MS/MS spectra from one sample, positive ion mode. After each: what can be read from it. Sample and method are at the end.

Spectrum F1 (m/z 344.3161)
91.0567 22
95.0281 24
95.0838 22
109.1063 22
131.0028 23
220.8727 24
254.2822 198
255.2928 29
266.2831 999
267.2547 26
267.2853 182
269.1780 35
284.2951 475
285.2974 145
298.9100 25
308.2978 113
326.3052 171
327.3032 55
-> A weak lead: Cer 20:0;O2, C20H41NO3, [M+H]+. A better scan would help confirm this. (p = 0.54). Retention time: 7.2 min.
Fragment ions: 266.2831 C18H36N+; 284.2951 C18H38NO+; 326.3052 C20H40NO2+

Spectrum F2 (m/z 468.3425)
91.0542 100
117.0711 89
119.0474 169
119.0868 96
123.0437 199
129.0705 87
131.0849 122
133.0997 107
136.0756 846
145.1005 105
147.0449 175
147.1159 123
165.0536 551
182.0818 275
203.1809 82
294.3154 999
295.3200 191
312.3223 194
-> A weak lead: LPE O-18:0, C23H50NO6P, [M+H]+. A better scan would help confirm this. (p = 0.70). Retention time: 7.2 min.
Fragment ions: 91.0542 C7H7+; 123.0437 C7H7O2+; 129.0705 C10H9+; 131.0849 C10H11+; 136.0756 C8H10NO+; 145.1005 C11H13+; 147.1159 C11H15+; 165.0536 C9H9O3+; 294.3154 C20H40N+

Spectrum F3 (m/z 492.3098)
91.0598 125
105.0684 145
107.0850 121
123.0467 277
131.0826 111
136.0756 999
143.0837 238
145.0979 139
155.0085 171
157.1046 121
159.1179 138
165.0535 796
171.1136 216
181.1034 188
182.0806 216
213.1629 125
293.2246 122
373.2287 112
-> Likely formula C31H41NO4 ([M+H]+, ion C31H42NO4+). A better scan would help confirm this. (p = 0.74). Retention time: 7.2 min.
Fragment ions: 107.0850 C8H11+; 136.0756 C8H10NO+; 165.0535 C9H9O3+; 182.0806 C9H12NO3+; 213.1629 C16H21+; 293.2246 C22H29+

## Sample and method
Source: Mus musculus
Mass spectrometer: impact
Health: healthy
Method: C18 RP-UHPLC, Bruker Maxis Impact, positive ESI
Extract: methanol-water (1:1)
Material: caecum tissue
Title: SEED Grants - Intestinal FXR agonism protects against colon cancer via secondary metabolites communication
Tags: SEED Grants, Mouse, GNPS, Metabolomics
